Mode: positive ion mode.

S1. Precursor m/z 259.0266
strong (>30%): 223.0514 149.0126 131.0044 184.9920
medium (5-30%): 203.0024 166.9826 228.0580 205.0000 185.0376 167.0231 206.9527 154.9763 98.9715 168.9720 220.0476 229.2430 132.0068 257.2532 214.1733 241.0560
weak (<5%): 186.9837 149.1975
Probably not a sample metabolite as such: iron adduct ion, FeC9H15O5+. Retention 285 s.

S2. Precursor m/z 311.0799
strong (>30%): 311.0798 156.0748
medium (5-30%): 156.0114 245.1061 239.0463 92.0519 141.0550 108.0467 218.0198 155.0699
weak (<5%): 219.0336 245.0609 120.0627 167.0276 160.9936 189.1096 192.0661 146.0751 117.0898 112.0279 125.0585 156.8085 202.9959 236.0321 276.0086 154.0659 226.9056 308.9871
Ion formula C12H15N4O4S+; adduct and structure open. Retention 286 s.

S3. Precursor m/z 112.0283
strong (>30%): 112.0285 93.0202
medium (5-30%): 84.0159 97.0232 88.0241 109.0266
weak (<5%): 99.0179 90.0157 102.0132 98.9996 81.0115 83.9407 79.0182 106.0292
Formula: undetermined. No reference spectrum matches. Retention 294 s.

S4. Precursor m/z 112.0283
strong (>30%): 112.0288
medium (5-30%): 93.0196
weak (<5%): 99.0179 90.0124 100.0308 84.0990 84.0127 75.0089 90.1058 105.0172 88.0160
Formula: undetermined. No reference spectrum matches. Retention 296 s.

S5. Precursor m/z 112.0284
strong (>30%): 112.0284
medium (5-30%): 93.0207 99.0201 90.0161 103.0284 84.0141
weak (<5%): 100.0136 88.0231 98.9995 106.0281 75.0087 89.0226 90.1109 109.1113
Formula: undetermined. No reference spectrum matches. Retention 297 s.

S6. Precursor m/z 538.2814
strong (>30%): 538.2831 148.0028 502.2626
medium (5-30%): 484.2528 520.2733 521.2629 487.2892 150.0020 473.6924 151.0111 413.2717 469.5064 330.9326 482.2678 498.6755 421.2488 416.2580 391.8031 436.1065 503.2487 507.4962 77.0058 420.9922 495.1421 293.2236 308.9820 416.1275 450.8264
Tentatively Taurocholic acid, CC(CCC(=O)NCCS(=O)(=O)O)C1CCC2C3C(O)CC4CC(O)CCC4(C)C3CC(O)C12C or a related isomer (C26H45NO7S, [M+Na]+). Retention 303 s.
Annotated peaks: 538.2831 = precursor; 520.2733 = C26H43NNaO6S+; 416.2580 = C23H39NNaO2S+; 77.0058 = C2H5OS+

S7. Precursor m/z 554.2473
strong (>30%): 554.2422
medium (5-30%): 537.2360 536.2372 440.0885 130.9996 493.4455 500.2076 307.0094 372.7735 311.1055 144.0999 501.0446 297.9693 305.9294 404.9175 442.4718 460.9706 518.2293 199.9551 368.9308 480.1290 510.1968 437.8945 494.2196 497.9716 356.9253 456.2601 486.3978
Losses from the precursor: H2O to 536.2372, 2 H2O to 518.2293. Formula: undetermined. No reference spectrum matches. Retention 305 s.

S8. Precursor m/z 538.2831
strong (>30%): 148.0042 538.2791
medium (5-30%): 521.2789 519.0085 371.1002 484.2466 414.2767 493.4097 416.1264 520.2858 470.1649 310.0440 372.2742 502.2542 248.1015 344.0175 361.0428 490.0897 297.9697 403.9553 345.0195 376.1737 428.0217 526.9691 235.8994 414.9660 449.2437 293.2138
Likely formula C26H45NO7S ([M+Na]+, ion C26H45NNaO7S+). Retention 306 s.
Annotated peaks: 538.2791 = precursor; 521.2789 = C26H44NNaO6S+•; 376.1737 = C18H27NNaO6+

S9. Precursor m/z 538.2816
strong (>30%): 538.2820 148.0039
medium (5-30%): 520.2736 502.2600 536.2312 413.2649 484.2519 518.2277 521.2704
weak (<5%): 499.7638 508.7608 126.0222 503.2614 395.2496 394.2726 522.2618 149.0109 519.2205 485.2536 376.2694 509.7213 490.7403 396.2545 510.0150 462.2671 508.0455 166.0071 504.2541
Likely formula C26H45NO7S ([M+Na]+, ion C26H45NNaO7S+). Likely class: Steroids and steroid derivatives. Retention 309 s.
Annotated peaks: 538.2820 = precursor; 520.2736 = C26H43NNaO6S+; 413.2649 = C24H38NaO4+; 126.0222 = C2H8NO3S+
Possible structures for C26H45NO7S [M+Na]+ (probability): taurohyocholic acid, CC(CCC(=O)NCCS(=O)(=O)O)C1CCC2C3C(O)C(O)C4CC(O)CCC4(C)C3CCC12C 30%; CC(CCC(=O)NCCS(=O)(=O)O)C1CCC2C3C(O)CC4CC(O)CCC4(C)C3C(O)CC12C 4%; CC(CCC(=O)NCCS(=O)(=O)O)C1CCC2C3CC(O)C4CC(O)CCC4(C)C3CC(O)C12C 4%; none of these 62%

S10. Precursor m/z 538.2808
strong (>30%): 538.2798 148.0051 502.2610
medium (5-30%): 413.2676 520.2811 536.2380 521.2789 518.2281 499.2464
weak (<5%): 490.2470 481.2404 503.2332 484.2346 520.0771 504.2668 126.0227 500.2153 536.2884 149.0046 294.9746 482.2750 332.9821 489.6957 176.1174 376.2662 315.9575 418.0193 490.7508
Tentatively Taurocholic acid, CC(CCC(=O)NCCS(=O)(=O)O)C1CCC2C3C(O)CC4CC(O)CCC4(C)C3CC(O)C12C or a related isomer (C26H45NO7S, [M+Na]+). Retention 311 s.
Annotated peaks: 538.2798 = precursor; 148.0051 = C2H7NNaO3S+; 126.0227 = C2H8NO3S+

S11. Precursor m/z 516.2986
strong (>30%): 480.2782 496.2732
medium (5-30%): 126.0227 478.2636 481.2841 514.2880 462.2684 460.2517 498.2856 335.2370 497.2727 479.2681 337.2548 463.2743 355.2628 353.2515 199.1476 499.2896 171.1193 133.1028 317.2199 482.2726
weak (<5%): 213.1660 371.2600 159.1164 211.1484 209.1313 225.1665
Likely taurohyocholic acid, CC(CCC(=O)NCCS(=O)(=O)O)C1CCC2C3C(O)C(O)C4CC(O)CCC4(C)C3CCC12C or a close isomer (C26H45NO7S, [M+H]+). Retention 313 s.
Annotated peaks: 498.2856 = C26H44NO6S+; 480.2782 = C26H42NO5S+; 462.2684 = C26H40NO4S+; 355.2628 = C24H35O2+; 335.2370 = C24H31O+; 225.1665 = C14H25S+; 213.1660 = C13H25S+; 211.1484 = C16H19+; 209.1313 = C16H17+; 199.1476 = C15H19+; 171.1193 = C10H19S+; 159.1164 = C12H15+; 126.0227 = C2H8NO3S+
Possible structures for C26H45NO7S [M+H]+ (probability): taurohyocholic acid, CC(CCC(=O)NCCS(=O)(=O)O)C1CCC2C3C(O)C(O)C4CC(O)CCC4(C)C3CCC12C 20%; CC(CCC(=O)NCCS(=O)(=O)O)C1CCC2C3CC(O)C4CC(O)CCC4(C)C3CC(O)C12C 5%; CC(CCC(=O)NCCS(=O)(=O)O)C1CCC2C3(O)CCC4CC(O)CCC4(C)C3CC(O)C12C 3%; none of these 72%

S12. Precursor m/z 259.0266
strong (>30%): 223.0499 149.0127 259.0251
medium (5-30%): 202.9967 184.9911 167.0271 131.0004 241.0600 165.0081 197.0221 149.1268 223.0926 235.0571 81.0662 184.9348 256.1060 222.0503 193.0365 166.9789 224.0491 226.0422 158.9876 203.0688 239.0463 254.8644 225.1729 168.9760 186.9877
Probably not a sample metabolite as such: iron adduct ion, FeC9H15O5+. A better scan would help confirm this. Retention 314 s.

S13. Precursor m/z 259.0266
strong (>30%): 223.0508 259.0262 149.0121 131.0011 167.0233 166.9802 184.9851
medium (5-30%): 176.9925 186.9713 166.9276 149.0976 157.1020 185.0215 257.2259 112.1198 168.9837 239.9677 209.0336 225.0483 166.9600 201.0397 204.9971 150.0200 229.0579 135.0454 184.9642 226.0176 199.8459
Reads as metal adduct ion. Retention 315 s.

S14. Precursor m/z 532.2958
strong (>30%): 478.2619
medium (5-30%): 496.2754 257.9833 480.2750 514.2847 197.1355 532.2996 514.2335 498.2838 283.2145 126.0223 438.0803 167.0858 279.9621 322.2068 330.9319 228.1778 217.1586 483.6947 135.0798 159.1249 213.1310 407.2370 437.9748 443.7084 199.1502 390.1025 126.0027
Best ion formula, uncertain: C26H46NO8S+. Retention 316 s.
Annotated peaks: 532.2996 = precursor; 514.2847 = C26H44NO7S+; 496.2754 = C26H42NO6S+; 478.2619 = C26H40NO5S+; 322.2068 = C15H32NO4S+; 257.9833 = C9H6O7S+•; 228.1778 = C13H26NS+; 217.1586 = C15H21O+; 213.1310 = C12H21OS+; 197.1355 = C12H21S+; 167.0858 = C13H11+; 135.0798 = C9H11O+; 126.0223 = C2H8NO3S+; 126.0027 = CH4NO6+
Possible structures for C26H45NO8S [M+H]+ (probability): CCC12CCC(O)CC1C(O)C(O)C1C3CCC(C(C)CCC(=O)NCCS(=O)(=O)O)C3C(O)CC12 20%; CC(CCC(=O)NCCS(=O)(=O)O)C1CCC2C3C(O)CC4C(O)C(O)CCC4(C)C3CC(O)C12C 13%; CC(CCC(=O)NCCS(=O)(=O)O)C1CCC2(O)C3C(O)CC4CC(O)CC(O)C4(C)C3CCC12C 10%; CC(CC(O)C(=O)NCCS(=O)(=O)O)C1CC(O)C2C3C(O)CC4CC(O)CCC4(C)C3CCC12C 4%; none of these 53%

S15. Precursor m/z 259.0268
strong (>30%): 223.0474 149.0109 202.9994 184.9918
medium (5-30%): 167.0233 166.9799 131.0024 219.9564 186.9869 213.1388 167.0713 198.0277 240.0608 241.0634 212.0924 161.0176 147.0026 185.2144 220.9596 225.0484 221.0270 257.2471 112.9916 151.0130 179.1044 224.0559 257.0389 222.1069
Probably not a sample metabolite as such: iron adduct ion, FeC9H15O5+. A better scan would help confirm this. Retention 317 s.

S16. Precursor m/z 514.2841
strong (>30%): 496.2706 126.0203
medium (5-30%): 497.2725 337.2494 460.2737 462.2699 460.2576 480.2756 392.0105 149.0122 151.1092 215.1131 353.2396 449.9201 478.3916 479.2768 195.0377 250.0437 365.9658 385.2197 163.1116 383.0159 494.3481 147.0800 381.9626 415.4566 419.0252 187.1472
Best ion formula, uncertain: C26H44NO7S+. Retention 321 s.

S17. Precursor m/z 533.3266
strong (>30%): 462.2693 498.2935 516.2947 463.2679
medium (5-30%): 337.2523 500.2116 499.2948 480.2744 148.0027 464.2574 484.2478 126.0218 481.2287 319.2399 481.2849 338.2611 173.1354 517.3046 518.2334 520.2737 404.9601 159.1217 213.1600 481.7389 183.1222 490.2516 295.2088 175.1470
Likely Taurocholic acid, CC(CCC(=O)NCCS(=O)(=O)O)C1CCC2C3C(O)CC4CC(O)CCC4(C)C3CC(O)C12C or a close isomer (C26H45NO7S, [M+NH4]+). Retention 336 s.
Annotated peaks: 517.3046 = C26H47NO7S+•; 481.2849 = C26H43NO5S+•; 462.2693 = C26H40NO4S+; 338.2611 = C24H34O+•; 295.2088 = C18H31OS+; 213.1600 = C11H21N2O2+; 173.1354 = C10H21S+; 159.1217 = C9H19S+; 126.0218 = C2H8NO3S+
Possible structures for C26H45NO7S [M+NH4]+ (probability): Taurocholic acid, CC(CCC(=O)NCCS(=O)(=O)O)C1CCC2C3C(O)CC4CC(O)CCC4(C)C3CC(O)C12C 30%; CC(CCC(=O)NCCS(=O)(=O)O)C1CCC2C3(O)CCC4CC(O)CCC4(C)C3CC(O)C12C 9%; CC(CCC(=O)NCCS(=O)(=O)O)C1CCC2C3C(O)CC4CC(O)CCC4(C)C3(O)CCC12C 5%; CC1CC(O)CC2CC(O)C3C(CC(O)C4(C)C(C(C)CCC(=O)NCCS(=O)(=O)O)CCC34)C12 5%; CC(CCC(=O)NCCS(=O)(=O)O)C1C(O)CC2C3C(O)CC4CC(O)CCC4(C)C3CCC21C 4%; none of these 47%

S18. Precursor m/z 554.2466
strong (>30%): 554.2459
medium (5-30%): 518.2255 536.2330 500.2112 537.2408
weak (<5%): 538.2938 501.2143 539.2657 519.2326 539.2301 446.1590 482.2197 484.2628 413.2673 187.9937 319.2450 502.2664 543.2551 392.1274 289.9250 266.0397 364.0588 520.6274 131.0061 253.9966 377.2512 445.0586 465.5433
Losses from the precursor: 2 H2O to 518.2255. Candidate ion formulas, none certain: C27H42NO7P2+, score 0.81. The first would be C27H41NO7P2 as [M+H]+. If C27H42NO7P2+: peaks explained: 536.2330 C27H40NO6P2+, 518.2255 C27H38NO5P2+, 500.2112 C27H36NO4P2+, 482.2197 C24H38NO5P2+, 413.2673 C26H37O4+, 319.2450 C24H31+, 253.9966 C6H10NO6P2+. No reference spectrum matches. Retention 338 s.

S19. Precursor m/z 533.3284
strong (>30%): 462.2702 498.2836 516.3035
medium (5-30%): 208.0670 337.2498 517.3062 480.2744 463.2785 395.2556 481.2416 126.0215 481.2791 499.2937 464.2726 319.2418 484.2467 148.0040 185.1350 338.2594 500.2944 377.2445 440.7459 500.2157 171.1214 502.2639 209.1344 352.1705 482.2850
Likely Taurocholic acid, CC(CCC(=O)NCCS(=O)(=O)O)C1CCC2C3C(O)CC4CC(O)CCC4(C)C3CC(O)C12C or a close isomer (C26H45NO7S, [M+NH4]+). Likely class: Steroids and steroid derivatives. Retention 339 s.
Annotated peaks: 517.3062 = C26H47NO7S+•; 516.3035 = C26H46NO7S+; 500.2944 = C25H44N2O6S+•; 499.2937 = C26H45NO6S+•; 463.2785 = C26H41NO4S+•; 462.2702 = C26H40NO4S+; 337.2498 = C19H33N2O3+; 209.1344 = C16H17+; 208.0670 = C10H12N2OS+•; 185.1350 = C11H21S+; 171.1214 = C10H19S+; 126.0215 = C2H8NO3S+
Possible structures for C26H45NO7S [M+NH4]+ (probability): Taurocholic acid, CC(CCC(=O)NCCS(=O)(=O)O)C1CCC2C3C(O)CC4CC(O)CCC4(C)C3CC(O)C12C 31%; CC(CCC(=O)NCCS(=O)(=O)O)C1CCC2C3(O)CCC4CC(O)CCC4(C)C3CC(O)C12C 9%; CC(CCC(=O)NCCS(=O)(=O)O)C1CCC2C3C(O)CC4CC(O)CCC4(C)C3(O)CCC12C 5%; CC1CC(O)CC2CC(O)C3C(CC(O)C4(C)C(C(C)CCC(=O)NCCS(=O)(=O)O)CCC34)C12 5%; CC(CCC(=O)NCCS(=O)(=O)O)C1C(O)CC2C3C(O)CC4CC(O)CCC4(C)C3CCC21C 4%; none of these 46%

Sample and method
Sample origin: Mus musculus
MS platform: maXis
Data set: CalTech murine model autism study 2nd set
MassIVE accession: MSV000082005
